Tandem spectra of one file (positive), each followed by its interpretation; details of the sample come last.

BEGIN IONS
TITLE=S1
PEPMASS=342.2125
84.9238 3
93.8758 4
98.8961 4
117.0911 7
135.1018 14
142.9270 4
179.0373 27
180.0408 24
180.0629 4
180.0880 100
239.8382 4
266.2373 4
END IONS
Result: By mass alone: 135.1018 C6H15O3+, 117.0911 C6H13O2+. Retention 5.8 min.

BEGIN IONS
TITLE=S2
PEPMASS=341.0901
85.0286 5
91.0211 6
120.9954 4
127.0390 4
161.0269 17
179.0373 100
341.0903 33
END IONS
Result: Tentative formulas, best first: C12H21O9S+, score 0.89. Top candidate: [M+H]+ of C12H20O9S. Under C12H21O9S+: fragments: 179.0373 C6H11O4S+, 161.0269 C6H9O3S+, 120.9954 C3H5O3S+, 91.0211 C3H7OS+, 85.0286 C4H5O2+. Precursor loses C6H10O5 to 179.0373, C6H12O6 to 161.0269. Retention 5.8 min.

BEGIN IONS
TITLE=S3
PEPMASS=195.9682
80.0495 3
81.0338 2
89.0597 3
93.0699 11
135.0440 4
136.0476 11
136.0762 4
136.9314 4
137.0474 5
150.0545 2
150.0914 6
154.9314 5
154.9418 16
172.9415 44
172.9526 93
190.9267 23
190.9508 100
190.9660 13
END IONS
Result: Unknown. Retention 6.7 min.

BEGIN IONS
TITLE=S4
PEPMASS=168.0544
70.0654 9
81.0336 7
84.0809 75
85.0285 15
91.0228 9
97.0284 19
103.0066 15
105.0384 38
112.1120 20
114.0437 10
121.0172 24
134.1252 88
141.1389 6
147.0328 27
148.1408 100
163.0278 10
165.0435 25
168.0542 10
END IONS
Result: By mass alone: 97.0284 C5H5O2+. Retention 7.5 min.

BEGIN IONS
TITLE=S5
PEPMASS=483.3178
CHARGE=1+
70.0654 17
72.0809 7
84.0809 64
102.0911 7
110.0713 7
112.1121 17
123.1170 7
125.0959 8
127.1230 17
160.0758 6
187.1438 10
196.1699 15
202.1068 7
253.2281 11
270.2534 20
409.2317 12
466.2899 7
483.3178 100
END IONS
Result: Tentative formulas, best first: C24H43N4O6+, score 0.82. Top candidate: [M+H]+ of C24H42N4O6. Under C24H43N4O6+: main product ions: 466.2899 C24H40N3O6+, 409.2317 C21H33N2O6+, 270.2534 C15H32N3O+, 253.2281 C15H29N2O+, 202.1068 C9H16NO4+, 196.1699 C12H22NO+, 187.1438 C9H19N2O2+, 160.0758 C10H10NO+, 127.1230 C7H15N2+, 125.0959 C8H13O+, 123.1170 C9H15+, 112.1121 C7H14N+, 110.0713 C5H8N3+, 102.0911 C5H12NO+, 84.0809 C5H10N+, 72.0809 C4H10N+, 70.0654 C4H8N+. Retention 7.8 min.

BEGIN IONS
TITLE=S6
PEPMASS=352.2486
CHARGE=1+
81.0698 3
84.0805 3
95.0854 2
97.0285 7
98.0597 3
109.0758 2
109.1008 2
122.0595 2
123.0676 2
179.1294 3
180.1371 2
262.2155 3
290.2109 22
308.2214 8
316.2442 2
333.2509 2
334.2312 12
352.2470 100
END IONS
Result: Ion C20H34NO4+, likely [M+H]+ of C20H33NO4; structure open. Retention 8.7 min.
Annotated peaks: 81.0698: C6H9+; 84.0805: C5H10N+; 95.0854: C7H11+; 97.0285: C5H5O2+; 98.0597: C5H8NO+; 109.1008: C8H13+; 122.0595: C7H8NO+; 262.2155: C17H28NO+ (loss of C3H6O3); 290.2109: C18H28NO2+ (loss of C2H6O2); 308.2214: C18H30NO3+ (loss of C2H4O); 352.2470: precursor

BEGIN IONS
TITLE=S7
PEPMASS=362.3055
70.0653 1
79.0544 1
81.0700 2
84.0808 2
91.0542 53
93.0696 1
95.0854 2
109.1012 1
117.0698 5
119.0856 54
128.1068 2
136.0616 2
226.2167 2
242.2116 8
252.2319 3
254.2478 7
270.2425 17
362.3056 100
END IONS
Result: [M]+ of C23H40NO2; a weak lead is C[N+](C)(CCCCCCCCCCCCCC(=O)O)Cc1ccccc1 or something close to it. Retention 8.8 min.
Annotated peaks: 91.0542: C7H7+; 117.0698: C9H9+; 119.0856: C9H11+; 242.2116: C14H28NO2+; 252.2319: C16H30NO+; 254.2478: C16H32NO+; 270.2425: C16H32NO2+ (loss of C7H8); 362.3056: precursor
Structure candidates for C23H40NO2 [M]+, most likely first: C[N+](C)(CCCCCCCCCCCCCC(=O)O)Cc1ccccc1, p=0.38; not listed, p=0.62

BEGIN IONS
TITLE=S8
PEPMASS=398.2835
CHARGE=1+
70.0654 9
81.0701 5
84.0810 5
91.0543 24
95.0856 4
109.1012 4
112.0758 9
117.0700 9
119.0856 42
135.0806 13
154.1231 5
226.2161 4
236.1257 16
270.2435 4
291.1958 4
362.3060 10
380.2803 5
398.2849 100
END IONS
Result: Precursor loses HCl to 362.3060. By mass alone: 154.1231 C9H16NO+, 135.0806 C9H11O+, 119.0856 C9H11+, 117.0700 C9H9+, 112.0758 C6H10NO+, 109.1012 C8H13+, 95.0856 C7H11+, 91.0543 C7H7+, 84.0810 C5H10N+, 81.0701 C6H9+, 70.0654 C4H8N+. Retention 8.9 min.

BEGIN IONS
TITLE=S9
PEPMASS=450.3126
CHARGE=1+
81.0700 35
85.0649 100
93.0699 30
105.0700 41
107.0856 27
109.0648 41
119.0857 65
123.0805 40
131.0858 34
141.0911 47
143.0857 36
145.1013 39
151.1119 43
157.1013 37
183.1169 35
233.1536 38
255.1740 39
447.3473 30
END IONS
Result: Tentative formulas, best first: C26H45NO3P+, score 0.15. By mass alone: 157.1013 C12H13+, 151.1119 C10H15O+, 145.1013 C11H13+, 143.0857 C11H11+, 141.0911 C8H13O2+, 131.0858 C10H11+, 123.0805 C8H11O+, 119.0857 C9H11+, 109.0648 C7H9O+, 107.0856 C8H11+, 105.0700 C8H9+, 93.0699 C7H9+, 85.0649 C5H9O+, 81.0700 C6H9+. Retention 13.7 min.

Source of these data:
Organism or sample type: Solanum lycopersicum
MS platform: Q Exactive
Method: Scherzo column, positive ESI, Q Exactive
Time: 1 days post planting
Extract: methanol-water (1:1)
Material: Seedling
Study: Tomato Endophyte Positive Mode
